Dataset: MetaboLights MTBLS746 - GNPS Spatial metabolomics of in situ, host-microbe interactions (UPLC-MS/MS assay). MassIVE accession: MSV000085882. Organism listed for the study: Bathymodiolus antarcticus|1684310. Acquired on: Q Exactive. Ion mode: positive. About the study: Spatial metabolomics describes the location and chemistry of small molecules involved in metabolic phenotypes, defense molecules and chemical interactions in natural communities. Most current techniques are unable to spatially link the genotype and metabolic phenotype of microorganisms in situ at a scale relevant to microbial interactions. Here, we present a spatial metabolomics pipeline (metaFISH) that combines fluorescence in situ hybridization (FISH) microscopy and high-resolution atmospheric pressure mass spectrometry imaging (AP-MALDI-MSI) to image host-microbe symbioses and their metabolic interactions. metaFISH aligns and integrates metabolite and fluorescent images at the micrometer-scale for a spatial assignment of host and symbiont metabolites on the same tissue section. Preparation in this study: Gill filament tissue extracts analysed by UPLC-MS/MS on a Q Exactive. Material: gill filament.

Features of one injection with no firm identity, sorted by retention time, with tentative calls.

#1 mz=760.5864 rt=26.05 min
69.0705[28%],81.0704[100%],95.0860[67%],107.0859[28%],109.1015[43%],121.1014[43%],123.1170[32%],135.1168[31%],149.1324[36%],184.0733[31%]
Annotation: Low-mass fragments fit 149.1324 C11H17+, 135.1168 C10H15+, 123.1170 C9H15+, 121.1014 C9H13+, 109.1015 C8H13+, 107.0859 C8H11+, 95.0860 C7H11+, 81.0704 C6H9+, 69.0705 C5H9+. No confident formula. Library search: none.

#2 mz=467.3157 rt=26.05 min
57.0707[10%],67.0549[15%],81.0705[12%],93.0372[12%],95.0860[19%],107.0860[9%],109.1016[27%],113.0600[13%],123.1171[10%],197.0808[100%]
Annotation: Tentative composition C30H43O4+.
Peak formulas, by exact mass: 57.0707 = C4H9+; 67.0549 = C5H7+; 81.0705 = C6H9+; 95.0860 = C7H11+; 107.0860 = C8H11+; 109.1016 = C8H13+; 113.0600 = C6H9O2+; 123.1171 = C9H15+; 197.0808 = C10H13O4+

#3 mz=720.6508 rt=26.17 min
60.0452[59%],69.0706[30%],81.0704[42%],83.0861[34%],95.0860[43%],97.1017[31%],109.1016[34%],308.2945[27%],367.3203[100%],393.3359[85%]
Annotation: Tentative composition C45H86NO5+. Likely class: Glycerolipids.
Peak formulas, by exact mass: 69.0706 = C5H9+; 81.0704 = C6H9+; 83.0861 = C6H11+; 95.0860 = C7H11+; 97.1017 = C7H13+; 109.1016 = C8H13+

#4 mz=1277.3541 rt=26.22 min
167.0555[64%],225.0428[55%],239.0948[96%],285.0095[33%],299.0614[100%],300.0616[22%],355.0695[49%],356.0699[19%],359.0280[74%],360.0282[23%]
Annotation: Reads as siloxane background ion.

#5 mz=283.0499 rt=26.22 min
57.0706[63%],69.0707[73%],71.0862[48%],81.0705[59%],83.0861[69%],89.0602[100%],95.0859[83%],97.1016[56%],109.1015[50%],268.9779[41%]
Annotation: Low-mass fragments fit 97.1016 C7H13+, 95.0859 C7H11+, 89.0602 C4H9O2+, 83.0861 C6H11+, 81.0705 C6H9+, 71.0862 C5H11+, 69.0707 C5H9+, 57.0706 C4H9+. Commonly read as 89.0602 (polyethylene glycol unit), though other structures fit. No confident formula. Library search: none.

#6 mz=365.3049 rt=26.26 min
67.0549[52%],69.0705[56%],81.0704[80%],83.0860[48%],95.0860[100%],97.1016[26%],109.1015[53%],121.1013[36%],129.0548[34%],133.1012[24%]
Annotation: A weak lead: MG 20:2, C23H42O4, [M+H-H2O]+.
Peak formulas, by exact mass: 67.0549 = C5H7+; 69.0705 = C5H9+; 81.0704 = C6H9+; 83.0860 = C6H11+; 95.0860 = C7H11+; 97.1016 = C7H13+; 109.1015 = C8H13+; 121.1013 = C9H13+; 129.0548 = C6H9O3+; 133.1012 = C10H13+

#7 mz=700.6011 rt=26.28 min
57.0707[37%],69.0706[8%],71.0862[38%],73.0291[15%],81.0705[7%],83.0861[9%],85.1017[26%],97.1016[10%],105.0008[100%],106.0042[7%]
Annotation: Low-mass fragments fit 97.1016 C7H13+, 85.1017 C6H13+, 83.0861 C6H11+, 81.0705 C6H9+, 73.0291 C3H5O2+, 71.0862 C5H11+, 69.0706 C5H9+. No confident formula. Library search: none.

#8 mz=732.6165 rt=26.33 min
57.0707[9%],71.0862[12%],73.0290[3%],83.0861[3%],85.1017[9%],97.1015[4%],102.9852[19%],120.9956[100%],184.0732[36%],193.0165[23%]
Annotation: Low-mass fragments fit 85.1017 C6H13+, 71.0862 C5H11+, 57.0707 C4H9+. No confident formula. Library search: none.
